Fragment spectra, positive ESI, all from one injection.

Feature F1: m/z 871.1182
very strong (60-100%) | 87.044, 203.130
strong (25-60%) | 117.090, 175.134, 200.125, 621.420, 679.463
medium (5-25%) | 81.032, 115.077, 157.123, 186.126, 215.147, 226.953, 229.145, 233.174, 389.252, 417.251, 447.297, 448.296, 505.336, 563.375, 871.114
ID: Low-mass fragments fit 115.077 C6H11O2+, 87.044 C4H7O2+. No confident formula. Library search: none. It comes off at 9.6 min.

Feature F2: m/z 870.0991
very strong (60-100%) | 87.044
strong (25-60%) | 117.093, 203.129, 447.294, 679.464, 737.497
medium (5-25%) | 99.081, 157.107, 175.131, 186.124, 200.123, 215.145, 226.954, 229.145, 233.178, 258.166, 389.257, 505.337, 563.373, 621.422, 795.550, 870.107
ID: Low-mass fragments fit 117.093 C6H13O2+, 87.044 C4H7O2+. No confident formula. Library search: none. It comes off at 9.6 min.

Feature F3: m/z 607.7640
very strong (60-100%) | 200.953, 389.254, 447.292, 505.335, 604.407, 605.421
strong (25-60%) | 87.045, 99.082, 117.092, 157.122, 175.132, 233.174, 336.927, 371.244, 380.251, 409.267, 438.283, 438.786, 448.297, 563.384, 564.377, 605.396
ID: Low-mass fragments fit 117.092 C6H13O2+, 99.082 C6H11O+, 87.045 C4H7O2+. No confident formula. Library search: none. It comes off at 9.8 min.

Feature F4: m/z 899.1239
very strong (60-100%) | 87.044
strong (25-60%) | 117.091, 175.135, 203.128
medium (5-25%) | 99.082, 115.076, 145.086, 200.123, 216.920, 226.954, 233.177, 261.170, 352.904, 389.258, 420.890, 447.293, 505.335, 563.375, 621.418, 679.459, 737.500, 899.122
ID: Low-mass fragments fit 99.082 C6H11O+, 87.044 C4H7O2+. No confident formula. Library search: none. It comes off at 9.8 min.

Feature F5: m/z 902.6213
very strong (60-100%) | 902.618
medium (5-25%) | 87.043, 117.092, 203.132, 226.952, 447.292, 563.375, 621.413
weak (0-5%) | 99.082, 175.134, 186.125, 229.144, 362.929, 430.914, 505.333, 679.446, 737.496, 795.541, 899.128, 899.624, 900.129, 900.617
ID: Low-mass fragments fit 117.092 C6H13O2+, 99.082 C6H11O+. No confident formula. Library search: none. It comes off at 9.8 min.

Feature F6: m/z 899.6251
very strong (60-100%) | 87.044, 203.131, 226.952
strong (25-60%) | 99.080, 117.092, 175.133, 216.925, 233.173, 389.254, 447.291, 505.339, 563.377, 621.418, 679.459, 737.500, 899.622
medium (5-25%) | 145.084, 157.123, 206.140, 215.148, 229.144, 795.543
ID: Low-mass fragments fit 117.092 C6H13O2+, 87.044 C4H7O2+. No confident formula. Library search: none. It comes off at 9.8 min.

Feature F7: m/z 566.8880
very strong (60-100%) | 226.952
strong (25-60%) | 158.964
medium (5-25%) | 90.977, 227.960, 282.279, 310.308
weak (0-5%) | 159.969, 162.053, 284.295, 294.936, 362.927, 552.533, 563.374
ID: Likely inorganic or metal-containing ion. Estimated probability 0.80. It comes off at 9.9 min.

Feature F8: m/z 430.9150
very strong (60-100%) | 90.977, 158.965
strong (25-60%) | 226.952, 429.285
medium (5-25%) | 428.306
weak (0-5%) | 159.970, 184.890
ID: Probably not a sample metabolite as such: salt cluster ion, C6H6O12Na7+. Estimated probability 0.84. It comes off at 10.0 min.

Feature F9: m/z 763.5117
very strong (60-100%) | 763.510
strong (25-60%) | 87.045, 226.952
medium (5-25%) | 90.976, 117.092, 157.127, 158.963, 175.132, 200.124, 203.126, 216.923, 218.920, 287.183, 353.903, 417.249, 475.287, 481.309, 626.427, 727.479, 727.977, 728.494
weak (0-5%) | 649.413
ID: Low-mass fragments fit 117.092 C6H13O2+, 87.045 C4H7O2+. No confident formula. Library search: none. It comes off at 10.0 min.

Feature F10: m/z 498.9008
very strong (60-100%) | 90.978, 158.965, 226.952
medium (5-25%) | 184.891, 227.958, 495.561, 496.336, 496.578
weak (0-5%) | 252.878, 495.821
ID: Probably not a sample metabolite as such: salt cluster ion, C7H3O10F6Na6+. Estimated probability 0.96. It comes off at 10.1 min.

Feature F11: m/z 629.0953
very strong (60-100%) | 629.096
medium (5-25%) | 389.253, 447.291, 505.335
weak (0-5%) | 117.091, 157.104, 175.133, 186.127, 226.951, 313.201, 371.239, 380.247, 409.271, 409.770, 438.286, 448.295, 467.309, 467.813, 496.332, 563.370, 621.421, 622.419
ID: No confident formula. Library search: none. It comes off at 10.1 min.

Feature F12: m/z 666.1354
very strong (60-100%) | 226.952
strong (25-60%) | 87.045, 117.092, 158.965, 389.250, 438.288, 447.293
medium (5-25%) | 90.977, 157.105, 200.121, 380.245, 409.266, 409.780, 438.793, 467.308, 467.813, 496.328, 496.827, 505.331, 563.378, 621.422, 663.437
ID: Low-mass fragments fit 117.092 C6H13O2+, 87.045 C4H7O2+. No confident formula. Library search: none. It comes off at 10.5 min.

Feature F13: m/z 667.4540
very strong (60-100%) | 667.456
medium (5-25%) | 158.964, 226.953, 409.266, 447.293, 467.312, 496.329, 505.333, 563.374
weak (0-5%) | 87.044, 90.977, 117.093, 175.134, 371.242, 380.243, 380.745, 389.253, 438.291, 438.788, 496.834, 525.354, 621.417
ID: Low-mass fragments fit 117.093 C6H13O2+, 87.044 C4H7O2+. No confident formula. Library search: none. It comes off at 10.5 min.

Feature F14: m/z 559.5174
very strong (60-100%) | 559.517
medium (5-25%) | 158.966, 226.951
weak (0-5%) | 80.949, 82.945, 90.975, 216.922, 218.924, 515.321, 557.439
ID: Ion formula C34H68N2NaO2+; adduct and structure open. This ion alone may not settle the call. It comes off at 10.6 min.

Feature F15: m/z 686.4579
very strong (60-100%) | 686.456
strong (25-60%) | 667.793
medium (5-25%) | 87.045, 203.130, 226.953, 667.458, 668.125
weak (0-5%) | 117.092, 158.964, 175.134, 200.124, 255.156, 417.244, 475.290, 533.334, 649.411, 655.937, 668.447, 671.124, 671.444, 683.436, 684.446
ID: Mass differences fit H2O to 668.447. Low-mass fragments fit 117.092 C6H13O2+, 87.045 C4H7O2+. No confident formula. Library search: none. It comes off at 10.7 min.

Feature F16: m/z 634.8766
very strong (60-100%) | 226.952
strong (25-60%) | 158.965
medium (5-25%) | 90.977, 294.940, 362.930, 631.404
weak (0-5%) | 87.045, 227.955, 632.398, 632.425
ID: Likely inorganic or metal-containing ion. Estimated probability 0.80. It comes off at 10.7 min.

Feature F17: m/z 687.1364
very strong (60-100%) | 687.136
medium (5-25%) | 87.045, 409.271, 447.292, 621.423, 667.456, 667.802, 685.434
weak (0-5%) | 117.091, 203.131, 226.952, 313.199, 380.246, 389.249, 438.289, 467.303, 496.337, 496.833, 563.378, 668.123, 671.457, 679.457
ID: Low-mass fragments fit 87.045 C4H7O2+. No confident formula. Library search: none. It comes off at 10.8 min.

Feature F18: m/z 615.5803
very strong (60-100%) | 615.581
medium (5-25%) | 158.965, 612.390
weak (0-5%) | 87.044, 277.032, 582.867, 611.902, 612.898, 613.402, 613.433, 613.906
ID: Likely inorganic or metal-containing ion. A better scan would help confirm this. Estimated probability 0.62. It comes off at 11.1 min.

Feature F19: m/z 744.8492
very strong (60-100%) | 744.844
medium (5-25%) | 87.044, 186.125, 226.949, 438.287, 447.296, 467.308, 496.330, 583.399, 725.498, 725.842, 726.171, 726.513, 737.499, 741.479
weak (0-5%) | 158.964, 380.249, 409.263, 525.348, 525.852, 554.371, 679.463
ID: Low-mass fragments fit 87.044 C4H7O2+. No confident formula. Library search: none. It comes off at 12.1 min.

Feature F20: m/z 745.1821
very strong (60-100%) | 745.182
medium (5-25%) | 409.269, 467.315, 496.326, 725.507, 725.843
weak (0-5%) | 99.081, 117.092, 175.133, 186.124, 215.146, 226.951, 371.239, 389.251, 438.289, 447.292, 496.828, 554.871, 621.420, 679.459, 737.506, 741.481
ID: Low-mass fragments fit 99.081 C6H11O+. No confident formula. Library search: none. It comes off at 12.1 min.

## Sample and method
Source: Mus musculus
Acquired on: maXis
Study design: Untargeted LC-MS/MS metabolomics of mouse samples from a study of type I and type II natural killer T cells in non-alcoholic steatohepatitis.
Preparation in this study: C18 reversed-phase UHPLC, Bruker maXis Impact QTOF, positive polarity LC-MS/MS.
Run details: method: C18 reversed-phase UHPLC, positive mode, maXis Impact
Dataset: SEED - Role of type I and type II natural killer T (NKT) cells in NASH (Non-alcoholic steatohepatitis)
